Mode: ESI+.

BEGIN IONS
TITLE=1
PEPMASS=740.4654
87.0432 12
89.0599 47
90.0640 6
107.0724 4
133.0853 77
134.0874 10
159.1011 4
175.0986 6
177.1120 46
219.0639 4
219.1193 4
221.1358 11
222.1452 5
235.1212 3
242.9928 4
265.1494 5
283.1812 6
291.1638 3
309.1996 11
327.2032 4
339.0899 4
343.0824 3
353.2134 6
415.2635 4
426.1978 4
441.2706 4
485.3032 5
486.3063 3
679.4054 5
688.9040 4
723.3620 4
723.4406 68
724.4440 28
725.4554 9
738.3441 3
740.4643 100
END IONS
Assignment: Tentatively HO-PEG16-OH, OCCOCCOCCOCCOCCOCCOCCOCCOCCOCCOCCOCCOCCOCCOCCOCCO (C32H66O17, [M+NH4]+). Eluted at 135 s.
Possible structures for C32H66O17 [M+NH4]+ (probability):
  0.65 HO-PEG16-OH, OCCOCCOCCOCCOCCOCCOCCOCCOCCOCCOCCOCCOCCOCCOCCOCCO
  0.35 none of these
Peak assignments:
  m/z 740.4643 C32H70NO17+ precursor
  m/z 339.0899 C12H19O11+
  m/z 219.0639 C12H11O4+
  m/z 177.1120 C8H17O4+
  m/z 159.1011 C8H15O3+
  m/z 133.0853 C6H13O3+
  m/z 89.0599 C4H9O2+
  m/z 87.0432 C4H7O2+

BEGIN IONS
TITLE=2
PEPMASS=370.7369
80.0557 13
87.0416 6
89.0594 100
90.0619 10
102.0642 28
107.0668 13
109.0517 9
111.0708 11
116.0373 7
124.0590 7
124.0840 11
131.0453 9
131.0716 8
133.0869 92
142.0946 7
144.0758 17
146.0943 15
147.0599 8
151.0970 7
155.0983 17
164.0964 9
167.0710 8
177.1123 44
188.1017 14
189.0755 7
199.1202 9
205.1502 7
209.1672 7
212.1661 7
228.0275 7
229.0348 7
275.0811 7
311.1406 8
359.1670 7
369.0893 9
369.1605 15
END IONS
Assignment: Small ions: 151.0970 C7H11N4+, 144.0758 C5H10N3O2+, 89.0594 C4H9O2+. Eluted at 134 s.

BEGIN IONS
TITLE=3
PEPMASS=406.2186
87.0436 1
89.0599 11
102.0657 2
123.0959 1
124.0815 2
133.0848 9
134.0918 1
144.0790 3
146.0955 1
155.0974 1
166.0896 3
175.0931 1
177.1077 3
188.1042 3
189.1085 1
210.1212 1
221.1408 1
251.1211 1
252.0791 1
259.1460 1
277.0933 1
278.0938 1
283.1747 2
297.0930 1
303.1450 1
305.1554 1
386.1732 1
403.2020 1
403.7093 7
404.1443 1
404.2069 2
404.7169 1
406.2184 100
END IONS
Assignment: Small ions: 146.0955 C10H12N+, 102.0657 C3H8N3O+, 89.0599 C4H9O2+, 87.0436 C4H7O2+. Eluted at 139 s.

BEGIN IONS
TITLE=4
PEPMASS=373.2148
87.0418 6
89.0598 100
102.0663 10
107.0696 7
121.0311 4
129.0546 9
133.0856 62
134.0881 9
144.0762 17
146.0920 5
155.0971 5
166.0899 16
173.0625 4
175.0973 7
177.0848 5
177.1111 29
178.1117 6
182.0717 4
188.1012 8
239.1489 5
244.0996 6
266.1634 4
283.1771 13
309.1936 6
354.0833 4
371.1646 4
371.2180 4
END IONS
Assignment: Reads as magnesium adduct ion (MgC11H33N4O8+). Eluted at 133 s.

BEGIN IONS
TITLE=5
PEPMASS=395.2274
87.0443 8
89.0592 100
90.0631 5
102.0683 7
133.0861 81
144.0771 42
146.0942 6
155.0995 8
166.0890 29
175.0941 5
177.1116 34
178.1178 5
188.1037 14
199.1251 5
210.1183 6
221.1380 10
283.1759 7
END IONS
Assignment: Best ion formula, uncertain: C18H35O9+. This scan alone may not settle the call. Eluted at 140 s.
Peak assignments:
  m/z 221.1380 C10H21O5+ (loss of C8H14O4)
  m/z 177.1116 C8H17O4+
  m/z 133.0861 C6H13O3+
  m/z 89.0592 C4H9O2+
  m/z 87.0443 C4H7O2+

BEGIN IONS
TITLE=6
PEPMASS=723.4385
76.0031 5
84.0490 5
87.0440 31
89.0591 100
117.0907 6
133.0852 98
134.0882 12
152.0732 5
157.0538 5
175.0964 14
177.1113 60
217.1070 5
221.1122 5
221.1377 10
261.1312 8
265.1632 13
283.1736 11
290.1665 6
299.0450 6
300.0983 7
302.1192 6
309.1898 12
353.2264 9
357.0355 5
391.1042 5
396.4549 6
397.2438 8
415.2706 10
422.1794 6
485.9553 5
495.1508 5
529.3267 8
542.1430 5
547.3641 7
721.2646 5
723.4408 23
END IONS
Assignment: Tentatively HO-PEG16-OH, OCCOCCOCCOCCOCCOCCOCCOCCOCCOCCOCCOCCOCCOCCOCCOCCO (C32H66O17, [M+H]+). Eluted at 138 s.
Possible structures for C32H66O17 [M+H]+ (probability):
  0.65 HO-PEG16-OH, OCCOCCOCCOCCOCCOCCOCCOCCOCCOCCOCCOCCOCCOCCOCCOCCO
  0.35 none of these
Peak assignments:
  m/z 723.4408 C32H67O17+ precursor
  m/z 353.2264 C27H29+
  m/z 309.1898 C14H29O7+
  m/z 283.1736 C12H27O7+
  m/z 265.1632 C12H25O6+
  m/z 221.1377 C10H21O5+
  m/z 217.1070 C10H17O5+
  m/z 177.1113 C8H17O4+
  m/z 175.0964 C8H15O4+
  m/z 133.0852 C6H13O3+
  m/z 117.0907 C6H13O2+
  m/z 89.0591 C4H9O2+
  m/z 87.0440 C4H7O2+

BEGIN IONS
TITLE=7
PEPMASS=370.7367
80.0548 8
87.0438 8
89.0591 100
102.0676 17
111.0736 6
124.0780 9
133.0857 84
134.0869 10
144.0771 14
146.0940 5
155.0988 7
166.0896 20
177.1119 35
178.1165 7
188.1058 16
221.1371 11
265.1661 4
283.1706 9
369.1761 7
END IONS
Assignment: Small ions: 133.0857 C6H13O3+, 89.0591 C4H9O2+, 87.0438 C4H7O2+. Eluted at 136 s.

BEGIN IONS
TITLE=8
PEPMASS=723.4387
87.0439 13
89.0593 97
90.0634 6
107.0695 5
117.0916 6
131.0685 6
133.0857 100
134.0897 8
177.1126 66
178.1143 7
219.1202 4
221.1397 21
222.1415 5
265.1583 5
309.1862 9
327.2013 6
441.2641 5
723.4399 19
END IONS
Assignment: Best ion formula, uncertain: C32H67O17+. This ion alone may not settle the call. Eluted at 137 s.
Peak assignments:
  m/z 723.4399 C32H67O17+ precursor
  m/z 327.2013 C14H31O8+
  m/z 265.1583 C19H21O+
  m/z 133.0857 C6H13O3+
  m/z 117.0916 C6H13O2+
  m/z 107.0695 C4H11O3+
  m/z 89.0593 C4H9O2+
  m/z 87.0439 C4H7O2+

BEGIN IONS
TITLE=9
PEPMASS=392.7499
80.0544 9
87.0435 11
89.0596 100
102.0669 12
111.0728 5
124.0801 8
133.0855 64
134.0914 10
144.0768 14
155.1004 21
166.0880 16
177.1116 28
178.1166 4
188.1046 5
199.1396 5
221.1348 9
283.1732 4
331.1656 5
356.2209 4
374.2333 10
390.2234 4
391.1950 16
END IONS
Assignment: Small ions: 133.0855 C6H13O3+, 89.0596 C4H9O2+, 87.0435 C4H7O2+. Eluted at 139 s.

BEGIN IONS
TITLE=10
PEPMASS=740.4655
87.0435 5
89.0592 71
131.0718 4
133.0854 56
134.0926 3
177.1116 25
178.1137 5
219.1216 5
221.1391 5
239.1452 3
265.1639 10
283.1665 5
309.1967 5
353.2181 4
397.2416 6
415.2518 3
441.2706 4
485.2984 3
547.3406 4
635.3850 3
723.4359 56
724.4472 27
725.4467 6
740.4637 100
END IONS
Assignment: Tentatively HO-PEG16-OH, OCCOCCOCCOCCOCCOCCOCCOCCOCCOCCOCCOCCOCCOCCOCCOCCO (C32H66O17, [M+NH4]+). Eluted at 136 s.
Possible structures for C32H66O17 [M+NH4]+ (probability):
  0.67 HO-PEG16-OH, OCCOCCOCCOCCOCCOCCOCCOCCOCCOCCOCCOCCOCCOCCOCCOCCO
  0.33 none of these
Peak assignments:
  m/z 740.4637 C32H70NO17+ precursor
  m/z 723.4359 C32H67O17+ (loss of NH3)
  m/z 415.2518 C18H39O10+
  m/z 397.2416 C18H37O9+
  m/z 265.1639 C12H25O6+
  m/z 219.1216 C10H19O5+
  m/z 177.1116 C8H17O4+
  m/z 133.0854 C6H13O3+
  m/z 89.0592 C4H9O2+
  m/z 87.0435 C4H7O2+

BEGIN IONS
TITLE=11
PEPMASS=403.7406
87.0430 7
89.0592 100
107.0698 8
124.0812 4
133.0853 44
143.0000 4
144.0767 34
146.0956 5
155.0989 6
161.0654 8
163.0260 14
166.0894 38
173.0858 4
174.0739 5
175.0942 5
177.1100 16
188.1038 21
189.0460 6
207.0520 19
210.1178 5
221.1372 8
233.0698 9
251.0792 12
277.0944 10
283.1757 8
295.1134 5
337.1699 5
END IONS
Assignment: Small ions: 144.0767 C5H10N3O2+, 133.0853 C6H13O3+, 107.0698 C4H11O3+, 89.0592 C4H9O2+. Eluted at 140 s.

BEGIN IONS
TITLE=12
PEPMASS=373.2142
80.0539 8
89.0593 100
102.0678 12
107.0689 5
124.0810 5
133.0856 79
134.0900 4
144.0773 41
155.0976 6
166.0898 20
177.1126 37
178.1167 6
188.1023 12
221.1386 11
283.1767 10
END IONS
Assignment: Reads as magnesium adduct ion (MgC11H33N4O8+). Eluted at 136 s.

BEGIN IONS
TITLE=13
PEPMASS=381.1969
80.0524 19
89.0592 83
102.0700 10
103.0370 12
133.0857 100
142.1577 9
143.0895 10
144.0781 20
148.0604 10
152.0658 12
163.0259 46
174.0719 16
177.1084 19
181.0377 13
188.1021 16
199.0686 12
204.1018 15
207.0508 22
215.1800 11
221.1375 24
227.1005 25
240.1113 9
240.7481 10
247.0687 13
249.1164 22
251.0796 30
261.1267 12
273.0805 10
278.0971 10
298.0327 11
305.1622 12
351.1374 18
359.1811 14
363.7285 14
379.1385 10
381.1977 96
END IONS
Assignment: Small ions: 133.0857 C6H13O3+, 89.0592 C4H9O2+. Eluted at 134 s.

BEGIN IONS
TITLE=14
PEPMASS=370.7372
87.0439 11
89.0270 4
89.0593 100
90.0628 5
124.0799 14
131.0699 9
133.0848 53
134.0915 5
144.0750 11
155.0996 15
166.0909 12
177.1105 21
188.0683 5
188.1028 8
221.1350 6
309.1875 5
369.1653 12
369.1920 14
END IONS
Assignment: Small ions: 131.0699 C6H11O3+, 89.0593 C4H9O2+, 87.0439 C4H7O2+. Eluted at 135 s.

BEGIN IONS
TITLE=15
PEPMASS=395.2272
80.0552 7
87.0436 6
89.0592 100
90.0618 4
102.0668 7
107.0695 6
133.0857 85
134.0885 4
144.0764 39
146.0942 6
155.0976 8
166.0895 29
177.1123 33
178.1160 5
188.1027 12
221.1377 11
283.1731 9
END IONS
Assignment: Small ions: 144.0764 C5H10N3O2+, 133.0857 C6H13O3+, 107.0695 C4H11O3+, 89.0592 C4H9O2+, 87.0436 C4H7O2+. Eluted at 140 s.

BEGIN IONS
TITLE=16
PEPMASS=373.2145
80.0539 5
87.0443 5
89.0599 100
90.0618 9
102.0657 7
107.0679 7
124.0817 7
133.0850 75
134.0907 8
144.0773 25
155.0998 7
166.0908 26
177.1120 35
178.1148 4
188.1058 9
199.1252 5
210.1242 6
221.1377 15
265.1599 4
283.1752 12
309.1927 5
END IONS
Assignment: Reads as magnesium adduct ion (MgC11H33N4O8+). Eluted at 134 s.

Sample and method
Organism: Homo sapiens
Mass spectrometer: maXis
Method: maXis QTOF LC-MS
Title: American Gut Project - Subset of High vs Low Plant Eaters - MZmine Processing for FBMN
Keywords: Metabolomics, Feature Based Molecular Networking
